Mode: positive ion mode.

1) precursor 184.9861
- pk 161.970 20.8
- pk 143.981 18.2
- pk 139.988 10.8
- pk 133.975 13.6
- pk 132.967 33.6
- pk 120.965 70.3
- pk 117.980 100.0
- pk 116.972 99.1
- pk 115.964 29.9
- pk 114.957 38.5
Likely inorganic or metal-containing ion. Confidence 0.80. Retention 10.1 min.

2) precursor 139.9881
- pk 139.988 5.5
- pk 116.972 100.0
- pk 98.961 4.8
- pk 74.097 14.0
Likely inorganic or metal-containing ion. Confidence 0.80. Retention 10.3 min.

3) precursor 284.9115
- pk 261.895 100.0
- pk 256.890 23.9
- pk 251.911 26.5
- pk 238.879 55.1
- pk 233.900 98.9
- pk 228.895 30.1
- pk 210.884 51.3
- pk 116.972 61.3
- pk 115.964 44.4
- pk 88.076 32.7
Likely inorganic or metal-containing ion. Confidence 0.80. Retention 10.3 min.

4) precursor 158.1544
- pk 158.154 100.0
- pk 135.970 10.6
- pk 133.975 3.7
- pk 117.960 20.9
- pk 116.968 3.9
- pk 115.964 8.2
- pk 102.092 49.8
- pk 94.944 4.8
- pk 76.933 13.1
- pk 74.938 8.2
Ion C9H20NO+, likely [M+H]+ of C9H19NO; structure open. Retention 10.1 min.

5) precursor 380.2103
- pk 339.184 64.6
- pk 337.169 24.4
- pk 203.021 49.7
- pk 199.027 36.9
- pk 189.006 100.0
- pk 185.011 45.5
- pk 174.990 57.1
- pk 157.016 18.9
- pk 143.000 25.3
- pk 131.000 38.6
Likely metal adduct ion. Confidence 0.87. Retention 10.2 min.

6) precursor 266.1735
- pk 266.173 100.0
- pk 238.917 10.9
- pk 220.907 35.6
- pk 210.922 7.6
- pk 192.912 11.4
Ion formula C13H25NNaO3+; adduct and structure open. This ion alone may not settle the call. Retention 9.9 min.

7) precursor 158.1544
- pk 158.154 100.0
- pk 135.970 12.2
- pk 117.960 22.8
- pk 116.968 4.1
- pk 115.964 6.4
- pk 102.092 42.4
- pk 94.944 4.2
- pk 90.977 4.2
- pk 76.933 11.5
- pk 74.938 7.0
Tentative composition C9H20NO+. Retention 10.3 min.

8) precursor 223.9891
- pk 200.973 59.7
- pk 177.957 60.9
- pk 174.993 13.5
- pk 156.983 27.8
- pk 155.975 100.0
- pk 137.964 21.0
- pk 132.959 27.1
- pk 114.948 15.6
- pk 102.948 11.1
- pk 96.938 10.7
Likely inorganic or metal-containing ion. Confidence 0.80. Retention 10.1 min.

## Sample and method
Organisms in the study include: Homo sapiens, Solanum lycopersicum
Mass spectrometer: Q Exactive
Extract: 70/30 methanol/water, SPE
Material: human serum (NIST SRM 1950)
Group: mixture percent fecal 1_fecal 2_tomato_serum: 0_0_0_100
Method: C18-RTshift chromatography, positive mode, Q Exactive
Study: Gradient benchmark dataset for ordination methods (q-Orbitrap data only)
